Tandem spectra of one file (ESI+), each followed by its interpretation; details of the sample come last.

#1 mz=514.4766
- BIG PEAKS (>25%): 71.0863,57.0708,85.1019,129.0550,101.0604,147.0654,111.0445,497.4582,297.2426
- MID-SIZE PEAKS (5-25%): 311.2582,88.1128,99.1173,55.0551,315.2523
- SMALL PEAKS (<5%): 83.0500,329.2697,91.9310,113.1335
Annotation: Low-mass fragments fit 99.1173 C7H15+, 88.1128 C5H14N+, 85.1019 C6H13+, 71.0863 C5H11+, 57.0708 C4H9+, 55.0551 C4H7+. No confident formula. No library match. Retention time: 12.8 min.

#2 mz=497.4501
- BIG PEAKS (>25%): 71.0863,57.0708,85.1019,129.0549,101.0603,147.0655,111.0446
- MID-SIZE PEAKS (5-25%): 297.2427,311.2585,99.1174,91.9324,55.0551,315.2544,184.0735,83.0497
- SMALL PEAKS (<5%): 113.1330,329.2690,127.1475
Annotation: Low-mass fragments fit 99.1174 C7H15+, 85.1019 C6H13+, 71.0863 C5H11+, 57.0708 C4H9+, 55.0551 C4H7+. No confident formula. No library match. Retention time: 13.2 min.

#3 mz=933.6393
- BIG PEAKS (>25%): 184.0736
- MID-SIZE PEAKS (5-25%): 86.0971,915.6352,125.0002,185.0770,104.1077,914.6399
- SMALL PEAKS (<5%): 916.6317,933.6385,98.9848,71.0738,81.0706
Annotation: Neutral losses: H2O to 915.6352. Low-mass fragments fit 104.1077 C5H14NO+, 86.0971 C5H12N+. No confident formula. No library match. Retention time: 13.6 min.

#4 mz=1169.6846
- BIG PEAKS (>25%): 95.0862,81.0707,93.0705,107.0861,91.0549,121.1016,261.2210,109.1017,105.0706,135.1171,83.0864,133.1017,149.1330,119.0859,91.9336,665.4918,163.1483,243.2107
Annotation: Low-mass fragments fit 149.1330 C11H17+, 133.1017 C10H13+, 121.1016 C9H13+, 119.0859 C9H11+, 109.1017 C8H13+, 107.0861 C8H11+, 105.0706 C8H9+, 95.0862 C7H11+, 93.0705 C7H9+, 91.0549 C7H7+, 83.0864 C6H11+, 81.0707 C6H9+. Commonly read as 91.0549 (benzyl or tropylium), though other structures fit. No confident formula. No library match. Retention time: 14.0 min.

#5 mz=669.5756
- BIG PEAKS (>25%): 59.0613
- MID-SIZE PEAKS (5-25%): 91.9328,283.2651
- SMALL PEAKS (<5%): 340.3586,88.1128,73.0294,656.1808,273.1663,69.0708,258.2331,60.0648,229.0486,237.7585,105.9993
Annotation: Ion formula probably C39H77N2O6+. Another ion of the same compound would help confirm this. (p = 0.74). Retention time: 14.2 min.
Annotated peaks: 59.0613: C2H7N2+ | 283.2651: C18H35O2+

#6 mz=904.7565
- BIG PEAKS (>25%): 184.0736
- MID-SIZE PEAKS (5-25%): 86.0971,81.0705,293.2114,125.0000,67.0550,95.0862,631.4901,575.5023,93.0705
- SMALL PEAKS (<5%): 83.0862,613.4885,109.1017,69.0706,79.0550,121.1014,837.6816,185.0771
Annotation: Low-mass fragments fit 95.0862 C7H11+, 93.0705 C7H9+, 86.0971 C5H12N+, 81.0705 C6H9+, 67.0550 C5H7+. No confident formula. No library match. Retention time: 14.7 min.

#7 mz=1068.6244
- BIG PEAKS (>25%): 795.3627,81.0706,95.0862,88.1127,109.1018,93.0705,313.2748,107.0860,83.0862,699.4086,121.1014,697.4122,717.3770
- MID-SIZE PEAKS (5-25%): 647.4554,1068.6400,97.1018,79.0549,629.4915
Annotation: Low-mass fragments fit 121.1014 C9H13+, 109.1018 C8H13+, 107.0860 C8H11+, 97.1018 C7H13+, 95.0862 C7H11+, 93.0705 C7H9+, 88.1127 C5H14N+, 83.0862 C6H11+, 81.0706 C6H9+, 79.0549 C6H7+. No confident formula. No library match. Retention time: 14.8 min.

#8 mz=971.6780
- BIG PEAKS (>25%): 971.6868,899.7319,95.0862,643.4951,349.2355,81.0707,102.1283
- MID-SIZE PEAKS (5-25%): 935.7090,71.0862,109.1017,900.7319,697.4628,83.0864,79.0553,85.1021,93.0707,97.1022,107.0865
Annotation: Neutral losses: HCl to 935.7090. Low-mass fragments fit 109.1017 C8H13+, 107.0865 C8H11+, 102.1283 C6H16N+, 97.1022 C7H13+, 95.0862 C7H11+, 93.0707 C7H9+, 85.1021 C6H13+, 83.0864 C6H11+, 81.0707 C6H9+, 79.0553 C6H7+, 71.0862 C5H11+. No confident formula. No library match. Retention time: 15.0 min.

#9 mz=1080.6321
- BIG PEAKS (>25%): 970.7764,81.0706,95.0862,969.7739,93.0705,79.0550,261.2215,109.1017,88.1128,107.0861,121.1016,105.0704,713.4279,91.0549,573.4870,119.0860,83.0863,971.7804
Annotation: Low-mass fragments fit 121.1016 C9H13+, 119.0860 C9H11+, 109.1017 C8H13+, 107.0861 C8H11+, 105.0704 C8H9+, 95.0862 C7H11+, 93.0705 C7H9+, 91.0549 C7H7+, 88.1128 C5H14N+, 83.0863 C6H11+, 81.0706 C6H9+, 79.0550 C6H7+. Commonly read as 91.0549 (benzyl or tropylium), though other structures fit. No confident formula. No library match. Retention time: 15.0 min.

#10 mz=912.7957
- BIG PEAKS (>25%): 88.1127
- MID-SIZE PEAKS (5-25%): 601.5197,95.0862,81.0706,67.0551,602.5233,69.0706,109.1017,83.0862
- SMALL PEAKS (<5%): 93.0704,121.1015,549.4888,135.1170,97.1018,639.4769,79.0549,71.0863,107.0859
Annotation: Low-mass fragments fit 109.1017 C8H13+, 95.0862 C7H11+, 88.1127 C5H14N+, 83.0862 C6H11+, 81.0706 C6H9+, 69.0706 C5H9+, 67.0551 C5H7+. No confident formula. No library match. Retention time: 15.6 min.

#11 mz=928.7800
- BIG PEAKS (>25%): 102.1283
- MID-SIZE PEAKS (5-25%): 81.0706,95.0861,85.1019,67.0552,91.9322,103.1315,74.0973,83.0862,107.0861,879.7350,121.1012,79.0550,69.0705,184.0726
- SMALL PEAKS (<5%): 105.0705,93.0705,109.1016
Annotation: Low-mass fragments fit 107.0861 C8H11+, 102.1283 C6H16N+, 95.0861 C7H11+, 85.1019 C6H13+, 83.0862 C6H11+, 81.0706 C6H9+, 79.0550 C6H7+, 74.0973 C4H12N+, 69.0705 C5H9+, 67.0552 C5H7+. No confident formula. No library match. Retention time: 15.6 min.

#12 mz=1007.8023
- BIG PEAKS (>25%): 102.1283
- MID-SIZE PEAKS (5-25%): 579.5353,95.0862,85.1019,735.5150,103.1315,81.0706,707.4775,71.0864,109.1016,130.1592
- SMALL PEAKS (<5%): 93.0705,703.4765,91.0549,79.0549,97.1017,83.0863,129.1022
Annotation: Low-mass fragments fit 130.1592 C8H20N+, 109.1016 C8H13+, 102.1283 C6H16N+, 95.0862 C7H11+, 85.1019 C6H13+, 81.0706 C6H9+, 71.0864 C5H11+. No confident formula. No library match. Retention time: 15.9 min.

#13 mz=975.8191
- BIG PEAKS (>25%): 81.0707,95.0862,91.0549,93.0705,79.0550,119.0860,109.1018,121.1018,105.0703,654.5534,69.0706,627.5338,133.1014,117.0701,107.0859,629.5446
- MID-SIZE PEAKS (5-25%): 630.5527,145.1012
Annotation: Ion formula C63H108NO6+; adduct and structure open. Likely class: Glycerolipids. The selected precursor is its M+1 isotope peak. (p = 0.94). Retention time: 16.3 min.

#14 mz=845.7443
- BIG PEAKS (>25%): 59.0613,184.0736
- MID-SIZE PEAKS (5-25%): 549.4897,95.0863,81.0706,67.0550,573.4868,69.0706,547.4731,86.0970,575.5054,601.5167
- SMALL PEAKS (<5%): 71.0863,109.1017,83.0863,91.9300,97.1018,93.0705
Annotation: Tentatively the lipid SM 44:0;O2 (C49H101N2O6P, [M+H]+). (p = 0.56). Retention time: 16.5 min.
Annotated peaks: 59.0613: C2H7N2+ | 67.0550: C5H7+ | 69.0706: C5H9+ | 81.0706: C6H9+ | 86.0970: C5H12N+ | 95.0863: C7H11+ | 184.0736: C5H15NO4P+

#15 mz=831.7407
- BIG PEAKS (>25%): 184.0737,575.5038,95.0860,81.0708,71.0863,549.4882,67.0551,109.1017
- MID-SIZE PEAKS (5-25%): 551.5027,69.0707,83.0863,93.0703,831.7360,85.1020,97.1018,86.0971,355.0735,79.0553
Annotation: Low-mass fragments fit 109.1017 C8H13+, 97.1018 C7H13+, 95.0860 C7H11+, 93.0703 C7H9+, 86.0971 C5H12N+, 85.1020 C6H13+, 83.0863 C6H11+, 81.0708 C6H9+, 79.0553 C6H7+, 71.0863 C5H11+, 69.0707 C5H9+, 67.0551 C5H7+. No confident formula. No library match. Retention time: 16.5 min.

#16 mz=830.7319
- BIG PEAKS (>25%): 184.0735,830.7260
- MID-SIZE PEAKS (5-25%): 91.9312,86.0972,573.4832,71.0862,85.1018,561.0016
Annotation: Low-mass fragments fit 86.0972 C5H12N+, 85.1018 C6H13+, 71.0862 C5H11+. No confident formula. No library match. Retention time: 16.8 min.

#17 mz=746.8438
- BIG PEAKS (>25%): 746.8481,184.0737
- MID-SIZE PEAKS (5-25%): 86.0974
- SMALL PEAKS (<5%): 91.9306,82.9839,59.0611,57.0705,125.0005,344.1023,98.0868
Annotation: Low-mass fragments fit 86.0974 C5H12N+, 59.0611 C2H7N2+, 57.0705 C4H9+. No confident formula. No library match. Retention time: 16.9 min.

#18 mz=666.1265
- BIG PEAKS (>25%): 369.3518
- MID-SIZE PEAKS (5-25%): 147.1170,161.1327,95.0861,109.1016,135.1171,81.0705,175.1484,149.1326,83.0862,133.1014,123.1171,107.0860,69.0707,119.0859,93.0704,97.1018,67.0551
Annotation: Low-mass fragments fit 123.1171 C9H15+, 119.0859 C9H11+, 109.1016 C8H13+, 107.0860 C8H11+, 97.1018 C7H13+, 95.0861 C7H11+, 93.0704 C7H9+, 83.0862 C6H11+, 81.0705 C6H9+, 69.0707 C5H9+, 67.0551 C5H7+. No confident formula. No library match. Retention time: 17.0 min.

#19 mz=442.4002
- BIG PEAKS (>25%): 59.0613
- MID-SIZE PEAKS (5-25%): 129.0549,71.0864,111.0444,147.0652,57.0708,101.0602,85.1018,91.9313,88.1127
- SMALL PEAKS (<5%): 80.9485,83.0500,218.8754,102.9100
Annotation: Ion formula probably C27H53O4+. The selected precursor is its M+1 isotope peak. Retention time: 17.5 min.

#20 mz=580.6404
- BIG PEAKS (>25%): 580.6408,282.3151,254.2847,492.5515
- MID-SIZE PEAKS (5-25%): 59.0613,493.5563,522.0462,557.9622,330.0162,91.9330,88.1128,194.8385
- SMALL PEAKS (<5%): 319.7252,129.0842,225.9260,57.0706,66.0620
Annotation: Ion formula C39H82NO+; adduct and structure open. This scan alone may not settle the call. (p = 0.94). Retention time: 17.9 min.
Annotated peaks: 57.0706: C4H9+ | 88.1128: C5H14N+ | 254.2847: C17H36N+ | 282.3151: C19H40N+ | 492.5515: C34H70N+ loss of C5H12O | 580.6408: precursor

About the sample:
Species: Homo sapiens
Acquired on: Q-Exactive
Preparation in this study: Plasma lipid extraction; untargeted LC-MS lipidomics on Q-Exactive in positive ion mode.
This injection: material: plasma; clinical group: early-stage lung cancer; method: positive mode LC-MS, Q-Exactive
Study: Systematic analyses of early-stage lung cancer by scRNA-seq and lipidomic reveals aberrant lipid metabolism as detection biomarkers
